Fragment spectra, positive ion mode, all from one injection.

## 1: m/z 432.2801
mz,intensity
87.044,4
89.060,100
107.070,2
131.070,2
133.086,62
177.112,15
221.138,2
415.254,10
Likely Nonaethylene glycol, OCCOCCOCCOCCOCCOCCOCCOCCOCCO (C18H38O10, [M+NH4]+). Eluted at 2.6 min.
Ranked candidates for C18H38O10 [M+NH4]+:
- Nonaethylene glycol, OCCOCCOCCOCCOCCOCCOCCOCCOCCO, p=88%
- other, p=12%
Assigned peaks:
- m/z 87.044 C4H7O2+
- m/z 89.060 C4H9O2+ (*CCOCCO)
- m/z 133.086 C6H13O3+ (*CCOCCOCCO)
- m/z 177.112 C8H17O4+ (*CCOCCOCCOCCO)
- m/z 415.254 C18H39O10+ (loss of NH3)

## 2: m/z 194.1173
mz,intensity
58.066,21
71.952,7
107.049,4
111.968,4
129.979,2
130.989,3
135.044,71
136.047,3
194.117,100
[M]+ of C11H16NO2; a weak lead is (4-carboxyphenyl)methyl-trimethylazanium, C[N+](C)(C)Cc1ccc(C(=O)O)cc1 or something close to it. Eluted at 2.6 min.
Ranked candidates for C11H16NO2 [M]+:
- (4-carboxyphenyl)methyl-trimethylazanium, C[N+](C)(C)Cc1ccc(C(=O)O)cc1, p=39%
- (3-carboxyphenyl)methyl-trimethylazanium, C[N+](C)(C)Cc1cccc(C(=O)O)c1, p=6%
- other, p=55%
Assigned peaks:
- m/z 58.066 C3H8N+
- m/z 107.049 C7H7O+ (loss of C4H9NO)
- m/z 135.044 C8H7O2+ (loss of C3H9N)
- m/z 194.117 C11H16NO2+ (precursor)

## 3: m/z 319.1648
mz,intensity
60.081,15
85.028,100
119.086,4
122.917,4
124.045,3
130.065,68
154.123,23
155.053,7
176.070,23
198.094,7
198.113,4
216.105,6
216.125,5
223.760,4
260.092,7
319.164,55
[M+H]+ of C17H22N2O4; best candidate, uncertain: C[N+](C)(C)CC(CC(=O)[O-])OC(=O)Cc1c[nH]c2ccccc12. Eluted at 2.6 min.
Ranked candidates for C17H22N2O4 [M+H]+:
- C[N+](C)(C)CC(CC(=O)[O-])OC(=O)Cc1c[nH]c2ccccc12, p=61%
- C[N+](C)(C)CC(CC(=O)[O-])OC(=O)Cn1ccc2ccccc21 (in silico), p=3%
- other, p=36%
Assigned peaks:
- m/z 60.081 C3H10N+
- m/z 85.028 C4H5O2+
- m/z 130.065 C9H8N+
- m/z 154.123 C9H16NO+
- m/z 176.070 C10H10NO2+
- m/z 198.113 C10H16NO3+
- m/z 260.092 C14H14NO4+ (loss of C3H9N)
- m/z 319.164 C17H23N2O4+ (precursor)

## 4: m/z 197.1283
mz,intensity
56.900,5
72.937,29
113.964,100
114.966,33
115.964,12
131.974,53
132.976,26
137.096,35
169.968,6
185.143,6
Composition C10H17N2O2+; not identified further. This scan alone may not settle the call. Some main peaks are unassigned, so the spectrum may be mixed. Eluted at 2.6 min.

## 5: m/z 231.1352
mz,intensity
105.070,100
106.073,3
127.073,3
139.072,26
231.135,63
[M+H]+ of C11H14N6; best candidate, uncertain: 2-N-[(2-methylphenyl)methyl]-1,3,5-triazine-2,4,6-triamine, Cc1ccccc1CNc1nc(N)nc(N)n1. Class: Benzene and substituted derivatives. Eluted at 2.7 min.
Ranked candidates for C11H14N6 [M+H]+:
- 2-N-[(2-methylphenyl)methyl]-1,3,5-triazine-2,4,6-triamine, Cc1ccccc1CNc1nc(N)nc(N)n1, p=51%
- 2-N-[(4-methylphenyl)methyl]-1,3,5-triazine-2,4,6-triamine, Cc1ccc(CNc2nc(N)nc(N)n2)cc1, p=4%
- other, p=45%

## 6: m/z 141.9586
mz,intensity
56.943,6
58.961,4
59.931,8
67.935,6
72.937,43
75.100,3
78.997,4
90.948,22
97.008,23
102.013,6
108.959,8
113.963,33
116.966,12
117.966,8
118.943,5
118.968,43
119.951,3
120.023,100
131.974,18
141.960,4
Reads as inorganic or metal-containing ion. Eluted at 2.7 min.

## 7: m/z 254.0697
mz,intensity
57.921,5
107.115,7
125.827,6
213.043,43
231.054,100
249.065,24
Reads as metal adduct ion. Eluted at 2.7 min.

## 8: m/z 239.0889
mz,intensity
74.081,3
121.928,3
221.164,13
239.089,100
Ion formula probably C10H16NaO5+. This ion alone may not settle the call. Eluted at 2.8 min.

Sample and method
Organism or sample type: Homo sapiens
MS platform: Q Exactive
Study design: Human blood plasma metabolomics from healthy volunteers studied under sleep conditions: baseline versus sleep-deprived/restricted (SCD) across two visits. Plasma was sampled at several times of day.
Sample metadata: clinical group: sleep deprivation; sampling clock time: 11:15; method: C18 positive mode Q Exactive; time: Visit2; extract: methanol-water (4:1); material: blood plasma
Dataset: ONR Primary - Human-Plasma
MassIVE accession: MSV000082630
